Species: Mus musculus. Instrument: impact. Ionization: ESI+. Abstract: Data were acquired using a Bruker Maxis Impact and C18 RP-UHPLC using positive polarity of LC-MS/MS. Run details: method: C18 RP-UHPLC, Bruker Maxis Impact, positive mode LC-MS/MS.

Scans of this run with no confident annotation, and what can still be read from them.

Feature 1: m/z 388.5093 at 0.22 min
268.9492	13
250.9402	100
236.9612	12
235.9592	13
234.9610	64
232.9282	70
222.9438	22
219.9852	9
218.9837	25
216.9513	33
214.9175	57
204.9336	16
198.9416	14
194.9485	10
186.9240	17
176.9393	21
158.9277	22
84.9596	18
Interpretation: Reads as inorganic or metal-containing ion.

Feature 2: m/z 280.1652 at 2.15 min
246.1789	5
219.0575	5
216.1354	14
201.0502	8
198.1207	5
157.0961	6	C7H13N2O2+
155.1152	11
149.0208	13
147.1116	11	C6H15N2O2+
130.1041	13
130.0890	8
129.1019	100
110.0941	5
110.0728	8
84.0813	43	C5H10N+
72.0809	9	C4H10N+
Interpretation: Ion formula probably C14H22N3O3+.

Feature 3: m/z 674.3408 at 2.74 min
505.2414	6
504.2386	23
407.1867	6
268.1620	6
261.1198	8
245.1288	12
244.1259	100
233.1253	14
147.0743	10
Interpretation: [M+H]+ of C32H47N7O9; a weak lead is CC(N)C(=O)NC(C(=O)N1CCCC1C(=O)NC(Cc1ccc(O)cc1)C(=O)N1CCCC1C(=O)NC(CCC(N)=O)C(=O)O)C(C)C or something close to it.
Structure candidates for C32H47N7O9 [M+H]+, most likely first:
  CC(N)C(=O)NC(C(=O)N1CCCC1C(=O)NC(Cc1ccc(O)cc1)C(=O)N1CCCC1C(=O)NC(CCC(N)=O)C(=O)O)C(C)C: 0.51
  none of these: 0.49
